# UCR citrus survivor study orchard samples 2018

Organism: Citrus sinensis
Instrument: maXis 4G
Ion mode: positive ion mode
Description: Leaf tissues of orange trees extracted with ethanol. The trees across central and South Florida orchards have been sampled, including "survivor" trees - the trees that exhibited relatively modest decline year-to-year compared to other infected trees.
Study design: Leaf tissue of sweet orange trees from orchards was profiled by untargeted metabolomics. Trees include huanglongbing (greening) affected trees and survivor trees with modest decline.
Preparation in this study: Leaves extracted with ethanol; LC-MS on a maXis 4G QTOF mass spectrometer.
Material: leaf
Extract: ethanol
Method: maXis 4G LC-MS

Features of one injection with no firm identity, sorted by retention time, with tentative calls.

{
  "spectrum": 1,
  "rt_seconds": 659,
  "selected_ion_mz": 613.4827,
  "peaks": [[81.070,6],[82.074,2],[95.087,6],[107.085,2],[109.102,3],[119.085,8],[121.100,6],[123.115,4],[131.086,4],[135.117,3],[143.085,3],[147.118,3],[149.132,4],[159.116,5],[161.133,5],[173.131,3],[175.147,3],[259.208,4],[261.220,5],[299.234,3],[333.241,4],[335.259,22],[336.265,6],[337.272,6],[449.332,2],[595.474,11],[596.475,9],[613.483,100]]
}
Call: Mass differences fit H2O to 595.474. C39H65O5+; most likely C39H64O5 as [M+H]+. No structure assigned. Likely class: Glycerolipids. (p = 0.95)

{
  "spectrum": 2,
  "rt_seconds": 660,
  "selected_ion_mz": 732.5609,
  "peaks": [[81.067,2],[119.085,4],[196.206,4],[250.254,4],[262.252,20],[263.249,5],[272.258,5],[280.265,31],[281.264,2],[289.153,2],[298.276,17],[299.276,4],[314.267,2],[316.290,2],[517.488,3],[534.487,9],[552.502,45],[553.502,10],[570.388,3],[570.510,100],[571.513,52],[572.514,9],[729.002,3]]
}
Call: Mass differences fit C6H10O5 to 570.510. Best ion formula, uncertain: C40H78NO10+. A better scan would help confirm this.

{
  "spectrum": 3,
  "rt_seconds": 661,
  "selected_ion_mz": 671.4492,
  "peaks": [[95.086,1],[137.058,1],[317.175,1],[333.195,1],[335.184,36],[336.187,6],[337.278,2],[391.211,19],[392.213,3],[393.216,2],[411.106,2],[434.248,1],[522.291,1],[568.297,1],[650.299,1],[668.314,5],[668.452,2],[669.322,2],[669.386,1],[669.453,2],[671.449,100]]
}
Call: C38H64NaO8+; most likely C38H64O8 as [M+Na]+. No structure assigned. A better scan would help confirm this. (p = 0.70)

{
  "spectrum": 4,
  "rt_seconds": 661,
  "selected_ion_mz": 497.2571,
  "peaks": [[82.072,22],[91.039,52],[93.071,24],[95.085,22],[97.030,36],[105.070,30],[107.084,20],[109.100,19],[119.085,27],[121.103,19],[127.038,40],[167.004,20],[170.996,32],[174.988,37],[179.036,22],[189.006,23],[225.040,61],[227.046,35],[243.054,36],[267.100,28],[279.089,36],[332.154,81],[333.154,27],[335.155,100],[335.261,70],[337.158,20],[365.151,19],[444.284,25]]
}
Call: By mass alone: 119.085 C9H11+, 105.070 C8H9+, 91.039 C3H7O3+. No confident formula. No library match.

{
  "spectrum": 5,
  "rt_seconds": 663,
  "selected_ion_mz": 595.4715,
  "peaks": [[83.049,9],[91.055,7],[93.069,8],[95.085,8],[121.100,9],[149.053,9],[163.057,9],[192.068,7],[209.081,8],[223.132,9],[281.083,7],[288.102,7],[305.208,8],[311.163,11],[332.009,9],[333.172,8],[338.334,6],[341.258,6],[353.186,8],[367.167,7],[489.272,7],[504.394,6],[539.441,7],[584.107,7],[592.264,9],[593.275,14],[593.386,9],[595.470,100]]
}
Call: Best ion formula, uncertain: C39H63O4+. A better scan would help confirm this.

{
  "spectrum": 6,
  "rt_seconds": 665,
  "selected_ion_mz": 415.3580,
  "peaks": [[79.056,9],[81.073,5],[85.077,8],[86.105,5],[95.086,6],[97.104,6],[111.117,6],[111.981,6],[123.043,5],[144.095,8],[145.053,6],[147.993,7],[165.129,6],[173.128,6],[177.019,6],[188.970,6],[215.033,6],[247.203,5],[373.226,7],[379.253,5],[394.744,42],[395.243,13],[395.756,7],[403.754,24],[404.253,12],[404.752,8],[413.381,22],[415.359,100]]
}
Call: Best ion formula, uncertain: C28H47O2+. A better scan would help confirm this. Much of the strong signal is not assigned to this ion.

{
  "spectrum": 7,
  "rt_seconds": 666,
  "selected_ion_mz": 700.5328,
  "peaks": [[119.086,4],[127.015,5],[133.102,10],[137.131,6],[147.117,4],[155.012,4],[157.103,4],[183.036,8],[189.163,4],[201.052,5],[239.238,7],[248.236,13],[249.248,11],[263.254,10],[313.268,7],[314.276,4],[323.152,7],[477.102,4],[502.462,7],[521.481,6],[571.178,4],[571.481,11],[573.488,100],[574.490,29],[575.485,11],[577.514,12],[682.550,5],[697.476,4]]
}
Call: C39H74NO9+; most likely C39H73NO9 as [M+H]+. No structure assigned. A better scan would help confirm this. (p = 0.71)

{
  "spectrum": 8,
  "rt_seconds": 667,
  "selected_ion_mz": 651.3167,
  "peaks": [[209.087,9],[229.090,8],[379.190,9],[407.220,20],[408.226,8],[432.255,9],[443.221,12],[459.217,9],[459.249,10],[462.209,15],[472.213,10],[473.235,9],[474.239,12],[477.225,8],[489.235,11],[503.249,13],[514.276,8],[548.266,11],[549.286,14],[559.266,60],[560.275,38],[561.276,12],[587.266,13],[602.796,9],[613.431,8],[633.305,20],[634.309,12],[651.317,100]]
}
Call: Mass differences fit H2O to 633.305. Best ion formula, uncertain: C38H43N4O6+. A better scan would help confirm this. (p = 0.79)

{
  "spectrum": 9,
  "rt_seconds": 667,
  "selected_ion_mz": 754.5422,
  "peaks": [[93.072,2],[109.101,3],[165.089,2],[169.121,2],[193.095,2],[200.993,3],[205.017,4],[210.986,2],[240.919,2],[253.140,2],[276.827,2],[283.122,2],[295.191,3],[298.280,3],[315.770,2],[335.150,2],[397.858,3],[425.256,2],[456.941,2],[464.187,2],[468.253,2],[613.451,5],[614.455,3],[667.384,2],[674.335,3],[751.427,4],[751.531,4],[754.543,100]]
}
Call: Best ion formula, uncertain: C40H77NNaO10+. A better scan would help confirm this.

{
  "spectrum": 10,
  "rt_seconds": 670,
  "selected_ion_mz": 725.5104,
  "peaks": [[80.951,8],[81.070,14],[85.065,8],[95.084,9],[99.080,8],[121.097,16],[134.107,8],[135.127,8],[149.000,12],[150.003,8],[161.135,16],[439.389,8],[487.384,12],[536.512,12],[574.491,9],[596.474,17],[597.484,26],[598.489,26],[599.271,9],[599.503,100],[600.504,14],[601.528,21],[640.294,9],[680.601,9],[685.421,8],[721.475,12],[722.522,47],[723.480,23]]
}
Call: C41H74O8P+; most likely C41H73O8P as [M+H]+. No structure assigned.

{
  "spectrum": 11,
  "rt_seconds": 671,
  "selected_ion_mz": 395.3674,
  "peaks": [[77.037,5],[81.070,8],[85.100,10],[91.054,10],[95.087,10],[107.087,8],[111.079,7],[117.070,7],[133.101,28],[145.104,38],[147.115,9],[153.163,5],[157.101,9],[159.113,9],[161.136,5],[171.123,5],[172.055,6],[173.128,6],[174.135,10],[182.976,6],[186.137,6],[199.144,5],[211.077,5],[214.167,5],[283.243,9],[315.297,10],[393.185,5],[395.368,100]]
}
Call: Best ion formula, uncertain: C29H47+.

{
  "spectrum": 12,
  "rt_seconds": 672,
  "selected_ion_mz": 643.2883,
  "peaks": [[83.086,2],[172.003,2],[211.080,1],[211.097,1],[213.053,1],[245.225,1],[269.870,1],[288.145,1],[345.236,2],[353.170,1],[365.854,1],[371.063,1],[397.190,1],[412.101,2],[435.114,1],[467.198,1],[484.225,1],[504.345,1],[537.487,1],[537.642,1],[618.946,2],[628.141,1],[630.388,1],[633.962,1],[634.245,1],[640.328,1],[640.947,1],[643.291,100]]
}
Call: Best ion formula, uncertain: C37H40N4NaO5+. Another ion of the same compound would help confirm this.

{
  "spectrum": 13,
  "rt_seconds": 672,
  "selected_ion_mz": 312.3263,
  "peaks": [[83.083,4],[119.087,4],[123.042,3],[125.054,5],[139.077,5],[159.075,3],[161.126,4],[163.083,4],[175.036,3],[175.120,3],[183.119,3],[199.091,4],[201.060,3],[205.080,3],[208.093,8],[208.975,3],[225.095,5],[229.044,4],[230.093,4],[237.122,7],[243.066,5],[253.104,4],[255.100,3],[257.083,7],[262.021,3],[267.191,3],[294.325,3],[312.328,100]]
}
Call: Best ion formula, uncertain: C20H42NO+. A better scan would help confirm this.

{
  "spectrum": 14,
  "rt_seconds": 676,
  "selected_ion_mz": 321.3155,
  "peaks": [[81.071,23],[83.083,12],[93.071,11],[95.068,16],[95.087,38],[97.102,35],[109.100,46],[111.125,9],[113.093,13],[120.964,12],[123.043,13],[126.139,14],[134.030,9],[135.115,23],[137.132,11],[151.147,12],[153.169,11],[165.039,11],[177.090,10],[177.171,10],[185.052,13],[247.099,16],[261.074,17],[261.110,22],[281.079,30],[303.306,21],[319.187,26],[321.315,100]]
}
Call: Best ion formula, uncertain: C22H41O+. A better scan would help confirm this. Much of the strong signal is not assigned to this ion.

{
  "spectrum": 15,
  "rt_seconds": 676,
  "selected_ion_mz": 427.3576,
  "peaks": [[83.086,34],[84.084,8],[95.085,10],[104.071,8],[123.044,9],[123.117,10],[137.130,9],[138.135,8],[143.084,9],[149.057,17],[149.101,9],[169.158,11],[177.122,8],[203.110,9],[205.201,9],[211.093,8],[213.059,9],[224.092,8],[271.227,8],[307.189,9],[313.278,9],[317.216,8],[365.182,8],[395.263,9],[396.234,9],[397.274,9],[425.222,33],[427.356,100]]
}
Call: Best ion formula, uncertain: C29H47O2+.

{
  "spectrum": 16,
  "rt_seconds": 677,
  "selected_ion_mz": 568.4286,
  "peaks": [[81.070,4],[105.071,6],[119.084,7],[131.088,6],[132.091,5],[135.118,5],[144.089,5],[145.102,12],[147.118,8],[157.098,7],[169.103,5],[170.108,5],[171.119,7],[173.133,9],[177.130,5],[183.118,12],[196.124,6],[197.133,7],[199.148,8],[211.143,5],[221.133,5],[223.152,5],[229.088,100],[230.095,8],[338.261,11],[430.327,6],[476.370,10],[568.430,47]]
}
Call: By mass alone: 173.133 C13H17+, 145.102 C11H13+, 135.118 C10H15+. No confident formula. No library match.

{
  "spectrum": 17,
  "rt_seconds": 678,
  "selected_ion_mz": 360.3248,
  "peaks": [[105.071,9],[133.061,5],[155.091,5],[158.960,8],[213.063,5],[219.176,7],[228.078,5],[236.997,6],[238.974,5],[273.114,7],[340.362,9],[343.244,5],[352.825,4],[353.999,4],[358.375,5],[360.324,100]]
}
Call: Best ion formula, uncertain: C22H43NNaO+. Another ion of the same compound would help confirm this.

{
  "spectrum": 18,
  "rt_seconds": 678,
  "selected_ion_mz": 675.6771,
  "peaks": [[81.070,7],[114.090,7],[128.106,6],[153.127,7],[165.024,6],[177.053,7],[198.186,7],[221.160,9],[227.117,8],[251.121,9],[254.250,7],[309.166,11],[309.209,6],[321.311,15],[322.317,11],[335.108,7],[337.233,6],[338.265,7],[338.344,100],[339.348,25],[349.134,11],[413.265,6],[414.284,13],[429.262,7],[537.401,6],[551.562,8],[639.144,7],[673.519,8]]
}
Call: Best ion formula, uncertain: C44H87N2O2+.

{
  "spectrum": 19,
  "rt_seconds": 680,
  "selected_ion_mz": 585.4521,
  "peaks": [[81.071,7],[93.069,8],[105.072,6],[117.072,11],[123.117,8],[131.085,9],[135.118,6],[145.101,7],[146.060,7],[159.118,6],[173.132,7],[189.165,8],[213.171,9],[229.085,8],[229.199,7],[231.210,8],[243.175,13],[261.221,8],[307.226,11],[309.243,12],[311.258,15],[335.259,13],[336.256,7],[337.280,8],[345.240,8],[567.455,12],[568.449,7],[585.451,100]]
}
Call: Best ion formula, uncertain: C37H61O5+.
